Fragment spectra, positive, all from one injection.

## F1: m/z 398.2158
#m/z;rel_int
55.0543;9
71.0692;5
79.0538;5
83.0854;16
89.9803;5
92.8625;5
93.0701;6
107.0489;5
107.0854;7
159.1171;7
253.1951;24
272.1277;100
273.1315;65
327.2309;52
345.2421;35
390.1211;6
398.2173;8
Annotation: Ion formula C23H29N2O4+; adduct and structure open. The selected precursor is its M+1 isotope peak. Retention time: 5.7 min.

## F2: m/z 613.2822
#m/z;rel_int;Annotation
81.0698;8;C6H9+
93.0699;8;C7H9+
95.0854;10;C7H11+
105.0699;10;C8H9+
107.0852;10;C8H11+
119.0857;9;C9H11+
126.0219;69;C2H8NO3S+
131.0857;6;C10H11+
133.1010;9;C10H13+
145.1011;12;C11H13+
157.1012;11;C12H13+
159.1163;13;C12H15+
171.1171;8;C13H15+
183.1160;7;C14H15+
185.1327;10;C14H17+
199.1486;11;C15H19+
208.0630;11;C7H14NO4S+
209.1323;19;
211.1487;8;C16H19+
213.1631;9;C16H21+
227.1425;14;C16H19O+
227.1780;7;C17H23+
319.2419;19;
337.2516;32;
462.2665;100;C22H40NO9+
480.2769;57;C22H42NO10+
498.2879;43;
516.2999;18;C26H46NO7S+
Annotation: Tentatively 3-Sulfocholyltaurine, CC(CCC(=O)NCCS(=O)(=O)O)C1CCC2C3C(O)CC4CC(OS(=O)(=O)O)CCC4(C)C3CC(O)C12C or a related isomer (C26H45NO10S2, [M+NH4]+). Class: Steroids and steroid derivatives. Retention time: 5.8 min.
Chance of each structure for C26H45NO10S2 [M+NH4]+: 26% 3-Sulfocholyltaurine, CC(CCC(=O)NCCS(=O)(=O)O)C1CCC2C3C(O)CC4CC(OS(=O)(=O)O)CCC4(C)C3CC(O)C12C; 16% CC(CCC(=O)NCCS(=O)(=O)O)C1CCC2C3C(OS(=O)(=O)O)CC4CC(O)CCC4(C)C3CC(O)C12C; 58% not listed

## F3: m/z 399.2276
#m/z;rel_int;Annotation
55.0544;11;C4H7+
79.0542;5;C6H7+
83.0854;17;C6H11+
107.0491;66;C7H7O+
108.0807;81;C7H10N+
126.0911;12;C7H12NO+
150.0914;30;C9H12NO+
166.0863;6;C9H12NO2+
167.0946;4;
168.1018;100;C9H14NO2+
180.1016;5;C10H14NO2+
214.1224;27;C14H16NO+
256.1335;6;C16H18NO2+
273.1308;5;
274.1432;70;C16H20NO3+
275.1749;16;C16H23N2O2+
293.1858;52;C16H25N2O3+
327.2310;7;C22H31O2+
328.2352;4;
339.2053;8;C21H27N2O2+
345.2417;3;
346.2455;6;
381.2182;4;C23H29N2O3+
399.2270;38;C23H31N2O4+ precursor
Annotation: Ion C23H31N2O4+, likely [M+H]+ of C23H30N2O4; structure open. Retention time: 5.8 min.

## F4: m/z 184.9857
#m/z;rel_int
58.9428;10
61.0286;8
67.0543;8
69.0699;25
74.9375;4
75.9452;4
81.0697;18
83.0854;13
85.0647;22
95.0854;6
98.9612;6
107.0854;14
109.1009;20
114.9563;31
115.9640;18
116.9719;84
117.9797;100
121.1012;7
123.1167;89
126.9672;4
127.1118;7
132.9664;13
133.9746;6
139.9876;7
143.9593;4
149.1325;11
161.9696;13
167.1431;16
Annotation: Reads as inorganic or metal-containing ion. This scan alone may not settle the call. Retention time: 5.8 min.

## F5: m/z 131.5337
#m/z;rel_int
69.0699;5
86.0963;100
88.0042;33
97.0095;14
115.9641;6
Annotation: Formula: undetermined. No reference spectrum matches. Retention time: 5.8 min.

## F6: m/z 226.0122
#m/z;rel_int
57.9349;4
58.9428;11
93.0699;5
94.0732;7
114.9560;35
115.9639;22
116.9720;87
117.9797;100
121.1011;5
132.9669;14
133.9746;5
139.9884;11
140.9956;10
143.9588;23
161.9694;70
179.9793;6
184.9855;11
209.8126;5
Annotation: Reads as inorganic or metal-containing ion. Retention time: 5.8 min.

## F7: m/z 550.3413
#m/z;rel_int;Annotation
67.0543;15;C5H7+
69.0700;10;C5H9+
81.0698;27;C6H9+
93.0698;19;C7H9+
95.0855;22;C7H11+
97.0646;10;C6H9O+
105.0698;19;C8H9+
107.0856;28;C8H11+
109.1010;30;C8H13+
119.0853;17;C9H11+
121.1009;10;C9H13+
127.1118;14;C8H15O+
131.0857;13;C10H11+
133.1013;14;C10H13+
135.1172;11;C10H15+
145.1012;26;C11H13+
147.1171;10;C11H15+
159.1165;20;C12H15+
161.1325;8;C12H17+
199.1483;9;C15H19+
213.1634;17;C16H21+
227.1790;12;C17H23+
253.1943;11;C19H25+
255.2104;14;C19H27+
363.3046;14;
381.3141;83;
399.3247;93;
417.3357;100;
Annotation: Ion formula C27H52NO8S+; adduct and structure open. Retention time: 5.8 min.

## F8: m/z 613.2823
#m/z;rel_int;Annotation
81.0698;10;C6H9+
93.0697;8;C7H9+
95.0854;11;C7H11+
105.0699;9;C8H9+
107.0853;13;C8H11+
119.0855;11;C9H11+
126.0218;77;C2H8NO3S+
131.0853;7;C10H11+
133.1012;9;C10H13+
145.1010;11;C11H13+
147.1163;7;C11H15+
157.1011;12;C12H13+
159.1163;12;C12H15+
171.1171;10;C13H15+
183.1166;7;C14H15+
185.1319;10;C14H17+
199.1477;14;C15H19+
208.0640;12;C7H14NO4S+
209.1322;25;
213.1635;13;C16H21+
227.1427;16;C16H19O+
227.1786;7;C17H23+
319.2411;24;
337.2516;38;
462.2662;100;C22H40NO9+
480.2771;59;C22H42NO10+
498.2870;44;
516.3003;19;C26H46NO7S+
Annotation: Tentatively 3-Sulfocholyltaurine, CC(CCC(=O)NCCS(=O)(=O)O)C1CCC2C3C(O)CC4CC(OS(=O)(=O)O)CCC4(C)C3CC(O)C12C or a related isomer (C26H45NO10S2, [M+NH4]+). Retention time: 5.8 min.
Chance of each structure for C26H45NO10S2 [M+NH4]+: 26% 3-Sulfocholyltaurine, CC(CCC(=O)NCCS(=O)(=O)O)C1CCC2C3C(O)CC4CC(OS(=O)(=O)O)CCC4(C)C3CC(O)C12C; 16% CC(CCC(=O)NCCS(=O)(=O)O)C1CCC2C3C(OS(=O)(=O)O)CC4CC(O)CCC4(C)C3CC(O)C12C; 58% not listed

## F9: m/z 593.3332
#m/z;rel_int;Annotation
55.0545;4;
83.0854;5;C6H11+
121.0887;5;
136.0758;14;C8H10NO+
164.0700;13;C9H10NO2+
166.0852;3;
180.1019;8;C10H14NO2+
211.1231;19;C14H15N2+
212.1312;9;
225.1387;10;C15H17N2+
269.1284;3;
270.1361;6;
271.1442;10;C16H19N2O2+
283.1438;6;C17H19N2O2+
285.1595;38;C17H21N2O2+
343.1649;60;C19H23N2O4+
344.1724;100;C19H24N2O4+•
345.1738;5;
468.2515;11;
469.2589;8;C28H37O6+
593.3325;93;C33H45N4O6+ precursor
Annotation: Ion C33H45N4O6+, likely [M+H]+ of C33H44N4O6; structure open. Retention time: 5.8 min.
Chance of each structure for C33H44N4O6 [M+H]+: 17% CCC1=C(C)C(CC2=NC(=Cc3[nH]c(CC4NC(=O)C(C)C4CC)c(C)c3CCC(=O)O)C(CCC(=O)O)=C2C)NC1=O (in silico); 83% not listed

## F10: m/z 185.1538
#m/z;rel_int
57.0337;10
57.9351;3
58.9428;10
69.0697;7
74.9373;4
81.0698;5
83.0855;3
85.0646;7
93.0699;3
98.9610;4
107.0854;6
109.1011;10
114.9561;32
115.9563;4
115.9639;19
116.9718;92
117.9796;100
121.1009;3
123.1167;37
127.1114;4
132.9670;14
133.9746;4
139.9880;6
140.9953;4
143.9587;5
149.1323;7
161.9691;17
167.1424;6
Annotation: Ion C11H21O2+, likely [M+H]+ of C11H20O2; structure open. Much of the strong signal is not assigned to this ion. Retention time: 5.8 min.

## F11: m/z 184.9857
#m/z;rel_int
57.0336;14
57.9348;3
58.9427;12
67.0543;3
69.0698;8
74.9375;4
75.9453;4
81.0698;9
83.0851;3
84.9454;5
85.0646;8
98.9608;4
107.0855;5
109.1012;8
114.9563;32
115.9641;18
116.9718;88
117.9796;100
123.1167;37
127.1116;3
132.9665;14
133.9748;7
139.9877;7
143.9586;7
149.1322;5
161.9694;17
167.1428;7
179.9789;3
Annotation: Reads as inorganic or metal-containing ion. Retention time: 5.9 min.

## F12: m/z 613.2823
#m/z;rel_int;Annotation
81.0699;7;C6H9+
93.0696;7;C7H9+
95.0856;8;C7H11+
105.0697;9;C8H9+
107.0854;9;C8H11+
119.0855;9;C9H11+
126.0218;71;C2H8NO3S+
131.0853;7;C10H11+
133.1010;8;C10H13+
145.1012;10;C11H13+
147.1165;7;C11H15+
157.1009;12;C12H13+
159.1170;11;C12H15+
171.1170;8;C13H15+
183.1173;10;C14H15+
185.1323;10;C14H17+
199.1481;13;C15H19+
208.0638;12;C7H14NO4S+
209.1320;22;
211.1487;7;C16H19+
213.1635;10;C16H21+
227.1425;18;C16H19O+
319.2410;19;
337.2517;32;
462.2665;100;C22H40NO9+
480.2771;58;C22H42NO10+
498.2879;44;C23H48NO6S2+
516.2982;19;C26H46NO7S+
Annotation: Tentatively 3-Sulfocholyltaurine, CC(CCC(=O)NCCS(=O)(=O)O)C1CCC2C3C(O)CC4CC(OS(=O)(=O)O)CCC4(C)C3CC(O)C12C or a related isomer (C26H45NO10S2, [M+NH4]+). Retention time: 5.9 min.
Chance of each structure for C26H45NO10S2 [M+NH4]+: 26% 3-Sulfocholyltaurine, CC(CCC(=O)NCCS(=O)(=O)O)C1CCC2C3C(O)CC4CC(OS(=O)(=O)O)CCC4(C)C3CC(O)C12C; 16% CC(CCC(=O)NCCS(=O)(=O)O)C1CCC2C3C(OS(=O)(=O)O)CC4CC(O)CCC4(C)C3CC(O)C12C; 58% not listed

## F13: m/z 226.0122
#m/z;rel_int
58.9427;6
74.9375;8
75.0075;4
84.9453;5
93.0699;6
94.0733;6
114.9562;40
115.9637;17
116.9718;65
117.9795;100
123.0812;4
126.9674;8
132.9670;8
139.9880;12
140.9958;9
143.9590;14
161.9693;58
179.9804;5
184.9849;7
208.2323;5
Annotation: Reads as inorganic or metal-containing ion. Retention time: 5.9 min.

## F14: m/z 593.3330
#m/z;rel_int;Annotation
83.0855;6;C6H11+
133.9160;4;
136.0752;11;C8H10NO+
164.0701;16;C9H10NO2+
180.1021;8;C10H14NO2+
211.1227;13;C14H15N2+
212.1294;8;C11H18NO3+
225.1381;9;C15H17N2+
238.1161;3;
269.1281;5;C16H17N2O2+
270.1369;5;
271.1436;8;C16H19N2O2+
285.1595;35;C17H21N2O2+
309.0908;4;
343.1644;53;C19H23N2O4+
344.1717;100;C19H24N2O4+•
345.1710;5;
390.3039;3;
402.7253;4;
468.2465;15;C26H34N3O5+
469.2547;8;
549.8618;4;
593.3320;92;C33H45N4O6+ precursor
Annotation: Ion C33H45N4O6+, likely [M+H]+ of C33H44N4O6; structure open. Retention time: 5.9 min.
Chance of each structure for C33H44N4O6 [M+H]+: 17% CCC1=C(C)C(CC2=NC(=Cc3[nH]c(CC4NC(=O)C(C)C4CC)c(C)c3CCC(=O)O)C(CCC(=O)O)=C2C)NC1=O (in silico); 83% not listed

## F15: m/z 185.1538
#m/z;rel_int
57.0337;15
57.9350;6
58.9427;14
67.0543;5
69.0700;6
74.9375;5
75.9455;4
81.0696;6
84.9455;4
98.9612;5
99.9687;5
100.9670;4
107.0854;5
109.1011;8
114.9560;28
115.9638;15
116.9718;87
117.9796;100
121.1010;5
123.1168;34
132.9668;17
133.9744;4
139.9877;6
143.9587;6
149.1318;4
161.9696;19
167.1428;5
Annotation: Ion formula C11H21O2+; adduct and structure open. This scan alone may not settle the call. Much of the strong signal is not assigned to this ion. Retention time: 5.9 min.

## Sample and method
Source: Mus musculus
Acquired on: Q Exactive
Data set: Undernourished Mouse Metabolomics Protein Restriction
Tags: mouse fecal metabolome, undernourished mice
